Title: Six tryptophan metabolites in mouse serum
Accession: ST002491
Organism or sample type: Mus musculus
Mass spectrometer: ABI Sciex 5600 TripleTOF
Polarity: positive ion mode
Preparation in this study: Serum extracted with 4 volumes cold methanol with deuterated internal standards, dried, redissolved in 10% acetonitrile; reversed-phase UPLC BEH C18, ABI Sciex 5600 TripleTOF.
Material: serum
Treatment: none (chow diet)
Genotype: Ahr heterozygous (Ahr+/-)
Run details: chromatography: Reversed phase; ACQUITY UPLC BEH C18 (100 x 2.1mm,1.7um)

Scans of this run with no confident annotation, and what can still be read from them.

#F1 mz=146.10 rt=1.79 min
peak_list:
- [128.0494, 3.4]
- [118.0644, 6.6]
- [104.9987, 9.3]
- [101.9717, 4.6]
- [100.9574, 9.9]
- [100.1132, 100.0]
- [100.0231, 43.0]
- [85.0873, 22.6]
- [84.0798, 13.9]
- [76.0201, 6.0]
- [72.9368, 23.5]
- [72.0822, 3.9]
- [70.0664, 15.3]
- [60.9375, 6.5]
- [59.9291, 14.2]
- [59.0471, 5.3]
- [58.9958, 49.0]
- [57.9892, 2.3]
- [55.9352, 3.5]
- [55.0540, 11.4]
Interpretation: Likely inorganic or metal-containing ion. A better scan would help confirm this. Confidence 0.78.

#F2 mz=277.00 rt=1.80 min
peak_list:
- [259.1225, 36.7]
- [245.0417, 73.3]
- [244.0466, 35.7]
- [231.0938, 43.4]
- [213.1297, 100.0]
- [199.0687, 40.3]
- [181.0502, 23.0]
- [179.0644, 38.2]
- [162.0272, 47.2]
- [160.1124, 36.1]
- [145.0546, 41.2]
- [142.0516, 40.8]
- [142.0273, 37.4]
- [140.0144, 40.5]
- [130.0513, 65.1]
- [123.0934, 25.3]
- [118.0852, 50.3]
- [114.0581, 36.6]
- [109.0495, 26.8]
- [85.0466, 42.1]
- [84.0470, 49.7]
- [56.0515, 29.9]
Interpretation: Likely inorganic or metal-containing ion. A better scan would help confirm this. Confidence 0.78.

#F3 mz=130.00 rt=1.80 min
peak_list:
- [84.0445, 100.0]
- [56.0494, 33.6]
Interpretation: Likely inorganic or metal-containing ion. A better scan would help confirm this. Confidence 0.78.

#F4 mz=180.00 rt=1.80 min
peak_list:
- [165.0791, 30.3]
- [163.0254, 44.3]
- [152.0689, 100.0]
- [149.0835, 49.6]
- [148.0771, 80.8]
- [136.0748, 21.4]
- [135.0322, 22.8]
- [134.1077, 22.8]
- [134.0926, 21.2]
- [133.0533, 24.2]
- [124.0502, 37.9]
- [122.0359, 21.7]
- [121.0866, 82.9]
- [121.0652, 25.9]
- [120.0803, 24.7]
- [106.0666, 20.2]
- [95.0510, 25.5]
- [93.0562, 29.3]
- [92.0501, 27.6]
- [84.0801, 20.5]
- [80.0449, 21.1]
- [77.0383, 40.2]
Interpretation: Likely inorganic or metal-containing ion. A better scan would help confirm this. Confidence 0.78.

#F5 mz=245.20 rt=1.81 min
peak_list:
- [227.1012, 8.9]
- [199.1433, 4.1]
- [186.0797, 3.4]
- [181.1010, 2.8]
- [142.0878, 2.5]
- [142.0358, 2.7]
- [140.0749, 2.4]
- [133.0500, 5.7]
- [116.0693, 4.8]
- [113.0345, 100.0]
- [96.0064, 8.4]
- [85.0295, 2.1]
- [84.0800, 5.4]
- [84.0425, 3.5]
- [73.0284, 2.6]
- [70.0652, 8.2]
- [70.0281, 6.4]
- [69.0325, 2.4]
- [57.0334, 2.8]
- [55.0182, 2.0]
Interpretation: Likely inorganic or metal-containing ion. A better scan would help confirm this. Confidence 0.78.

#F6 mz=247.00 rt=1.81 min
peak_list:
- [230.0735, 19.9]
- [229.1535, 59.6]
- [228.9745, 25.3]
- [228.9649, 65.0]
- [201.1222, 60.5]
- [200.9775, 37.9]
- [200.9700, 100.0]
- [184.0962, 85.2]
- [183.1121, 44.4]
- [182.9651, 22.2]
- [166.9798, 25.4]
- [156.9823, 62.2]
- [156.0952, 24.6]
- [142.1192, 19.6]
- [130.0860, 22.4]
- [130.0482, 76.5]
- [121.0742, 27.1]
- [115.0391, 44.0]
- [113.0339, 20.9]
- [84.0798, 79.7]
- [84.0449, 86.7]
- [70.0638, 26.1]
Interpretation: Likely inorganic or metal-containing ion. A better scan would help confirm this. Confidence 0.78.

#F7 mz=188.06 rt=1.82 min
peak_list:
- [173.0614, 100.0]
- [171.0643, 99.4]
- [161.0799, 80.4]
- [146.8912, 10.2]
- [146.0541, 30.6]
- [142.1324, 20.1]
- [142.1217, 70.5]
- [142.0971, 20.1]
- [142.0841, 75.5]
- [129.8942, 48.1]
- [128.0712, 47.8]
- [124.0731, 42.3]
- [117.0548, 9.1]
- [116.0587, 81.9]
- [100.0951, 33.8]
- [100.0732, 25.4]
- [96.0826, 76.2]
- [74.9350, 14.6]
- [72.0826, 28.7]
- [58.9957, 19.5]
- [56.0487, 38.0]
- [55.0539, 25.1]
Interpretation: Likely inorganic or metal-containing ion. A better scan would help confirm this. Confidence 0.78.

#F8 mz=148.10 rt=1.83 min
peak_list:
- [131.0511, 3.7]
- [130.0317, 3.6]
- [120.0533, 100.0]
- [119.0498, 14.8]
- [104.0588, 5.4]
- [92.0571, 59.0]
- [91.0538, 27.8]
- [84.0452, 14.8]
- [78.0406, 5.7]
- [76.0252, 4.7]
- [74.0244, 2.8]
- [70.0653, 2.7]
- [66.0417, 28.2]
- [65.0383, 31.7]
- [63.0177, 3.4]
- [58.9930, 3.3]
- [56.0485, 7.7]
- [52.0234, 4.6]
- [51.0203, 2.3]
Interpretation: Likely inorganic or metal-containing ion. A better scan would help confirm this. Confidence 0.78.

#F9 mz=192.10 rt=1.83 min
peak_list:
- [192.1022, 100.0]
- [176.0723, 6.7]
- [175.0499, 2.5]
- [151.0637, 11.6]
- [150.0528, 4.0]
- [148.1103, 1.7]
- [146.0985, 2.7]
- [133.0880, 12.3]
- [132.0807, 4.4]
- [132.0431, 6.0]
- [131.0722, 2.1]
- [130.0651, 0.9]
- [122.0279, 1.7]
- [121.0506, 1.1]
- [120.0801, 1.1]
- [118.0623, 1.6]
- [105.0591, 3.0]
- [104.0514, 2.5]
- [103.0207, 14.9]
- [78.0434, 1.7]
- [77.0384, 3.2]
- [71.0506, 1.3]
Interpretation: Likely inorganic or metal-containing ion. A better scan would help confirm this. Confidence 0.78.

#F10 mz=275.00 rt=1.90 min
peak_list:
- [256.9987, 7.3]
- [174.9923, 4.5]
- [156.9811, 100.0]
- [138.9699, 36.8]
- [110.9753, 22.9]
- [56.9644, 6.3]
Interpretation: Likely inorganic or metal-containing ion. Confidence 0.80.

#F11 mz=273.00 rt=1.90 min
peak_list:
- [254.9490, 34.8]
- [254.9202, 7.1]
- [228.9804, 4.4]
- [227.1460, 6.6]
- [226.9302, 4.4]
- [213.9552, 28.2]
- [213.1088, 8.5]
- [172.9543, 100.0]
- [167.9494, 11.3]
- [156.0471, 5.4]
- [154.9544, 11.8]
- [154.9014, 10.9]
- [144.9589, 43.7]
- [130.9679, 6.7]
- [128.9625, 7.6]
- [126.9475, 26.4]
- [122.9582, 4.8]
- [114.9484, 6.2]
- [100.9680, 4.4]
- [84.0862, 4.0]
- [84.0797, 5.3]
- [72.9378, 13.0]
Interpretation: Likely inorganic or metal-containing ion. Confidence 0.80.

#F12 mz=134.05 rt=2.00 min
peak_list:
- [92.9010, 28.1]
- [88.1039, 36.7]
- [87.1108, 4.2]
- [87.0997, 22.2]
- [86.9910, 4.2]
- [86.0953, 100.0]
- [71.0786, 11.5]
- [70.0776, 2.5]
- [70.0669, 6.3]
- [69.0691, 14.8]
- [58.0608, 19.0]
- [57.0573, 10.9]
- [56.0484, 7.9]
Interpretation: Likely inorganic or metal-containing ion. A better scan would help confirm this. Confidence 0.78.

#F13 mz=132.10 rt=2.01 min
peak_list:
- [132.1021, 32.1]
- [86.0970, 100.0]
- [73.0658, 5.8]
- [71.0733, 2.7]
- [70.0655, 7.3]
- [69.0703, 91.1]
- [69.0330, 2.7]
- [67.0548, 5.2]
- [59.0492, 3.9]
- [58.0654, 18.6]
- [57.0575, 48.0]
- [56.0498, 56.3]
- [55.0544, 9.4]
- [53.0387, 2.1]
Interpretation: Low-mass fragments fit 58.0654 C3H8N+, 56.0498 C3H6N+.

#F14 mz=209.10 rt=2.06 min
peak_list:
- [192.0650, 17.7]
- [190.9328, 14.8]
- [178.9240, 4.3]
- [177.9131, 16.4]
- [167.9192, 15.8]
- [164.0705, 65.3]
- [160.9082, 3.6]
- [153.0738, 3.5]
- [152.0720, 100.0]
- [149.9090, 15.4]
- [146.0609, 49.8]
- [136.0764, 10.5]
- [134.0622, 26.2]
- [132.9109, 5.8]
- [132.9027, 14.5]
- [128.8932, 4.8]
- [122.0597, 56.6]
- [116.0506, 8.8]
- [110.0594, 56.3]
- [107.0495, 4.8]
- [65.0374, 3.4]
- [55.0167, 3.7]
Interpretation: Likely inorganic or metal-containing ion. A better scan would help confirm this. Confidence 0.78.

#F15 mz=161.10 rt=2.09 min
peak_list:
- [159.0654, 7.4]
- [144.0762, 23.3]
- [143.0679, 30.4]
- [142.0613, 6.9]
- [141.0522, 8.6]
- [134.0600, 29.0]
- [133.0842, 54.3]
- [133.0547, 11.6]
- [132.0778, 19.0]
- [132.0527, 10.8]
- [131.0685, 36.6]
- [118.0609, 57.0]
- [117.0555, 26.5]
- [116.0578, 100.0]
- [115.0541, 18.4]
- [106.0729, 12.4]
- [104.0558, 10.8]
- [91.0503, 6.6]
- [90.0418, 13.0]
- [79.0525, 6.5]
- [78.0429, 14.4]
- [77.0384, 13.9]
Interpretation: Likely inorganic or metal-containing ion. A better scan would help confirm this. Confidence 0.78. The spectrum may be mixed.

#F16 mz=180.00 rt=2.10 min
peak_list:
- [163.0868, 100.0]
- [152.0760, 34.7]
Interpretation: Likely inorganic or metal-containing ion. A better scan would help confirm this. Confidence 0.78.

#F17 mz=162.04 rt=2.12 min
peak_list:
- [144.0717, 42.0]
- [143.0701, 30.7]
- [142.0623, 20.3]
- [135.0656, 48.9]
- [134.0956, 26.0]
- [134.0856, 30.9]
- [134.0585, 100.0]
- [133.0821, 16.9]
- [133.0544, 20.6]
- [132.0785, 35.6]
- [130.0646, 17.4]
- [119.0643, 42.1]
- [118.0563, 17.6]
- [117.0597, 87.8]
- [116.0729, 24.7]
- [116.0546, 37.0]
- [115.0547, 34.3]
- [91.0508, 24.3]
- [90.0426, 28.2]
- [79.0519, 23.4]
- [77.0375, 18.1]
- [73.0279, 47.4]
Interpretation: Unknown.

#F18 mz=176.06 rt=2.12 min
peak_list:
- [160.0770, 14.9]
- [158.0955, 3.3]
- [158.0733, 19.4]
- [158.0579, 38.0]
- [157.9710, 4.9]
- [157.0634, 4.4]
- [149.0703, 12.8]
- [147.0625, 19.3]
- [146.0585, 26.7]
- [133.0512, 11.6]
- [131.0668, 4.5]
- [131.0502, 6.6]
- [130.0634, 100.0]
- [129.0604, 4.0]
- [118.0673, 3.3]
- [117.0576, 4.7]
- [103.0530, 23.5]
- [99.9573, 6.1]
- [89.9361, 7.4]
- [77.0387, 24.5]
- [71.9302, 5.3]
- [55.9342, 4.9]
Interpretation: Likely inorganic or metal-containing ion. A better scan would help confirm this. Confidence 0.78.

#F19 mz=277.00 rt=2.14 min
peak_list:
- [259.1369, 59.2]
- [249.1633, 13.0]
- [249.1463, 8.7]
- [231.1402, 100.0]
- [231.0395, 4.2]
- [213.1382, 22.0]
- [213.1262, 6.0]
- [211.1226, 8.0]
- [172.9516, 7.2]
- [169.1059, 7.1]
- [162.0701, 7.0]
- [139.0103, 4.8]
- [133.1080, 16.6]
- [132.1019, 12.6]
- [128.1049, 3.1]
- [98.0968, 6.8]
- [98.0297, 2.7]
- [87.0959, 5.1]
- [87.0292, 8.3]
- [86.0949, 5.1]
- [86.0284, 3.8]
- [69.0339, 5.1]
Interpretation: Likely inorganic or metal-containing ion. A better scan would help confirm this. Confidence 0.78. The spectrum may be mixed.

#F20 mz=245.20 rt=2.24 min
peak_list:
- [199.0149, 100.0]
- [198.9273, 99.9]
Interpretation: Likely inorganic or metal-containing ion. A better scan would help confirm this. Confidence 0.78.

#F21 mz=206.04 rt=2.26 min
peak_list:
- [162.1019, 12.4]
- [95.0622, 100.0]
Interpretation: Likely inorganic or metal-containing ion. A better scan would help confirm this. Confidence 0.78.

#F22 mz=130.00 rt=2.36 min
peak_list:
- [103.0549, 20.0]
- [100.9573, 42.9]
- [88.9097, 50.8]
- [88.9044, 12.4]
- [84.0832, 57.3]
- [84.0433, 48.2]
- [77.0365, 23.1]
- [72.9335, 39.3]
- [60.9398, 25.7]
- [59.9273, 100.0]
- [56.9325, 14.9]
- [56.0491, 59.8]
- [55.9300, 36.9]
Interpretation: Likely inorganic or metal-containing ion. A better scan would help confirm this. Confidence 0.78.
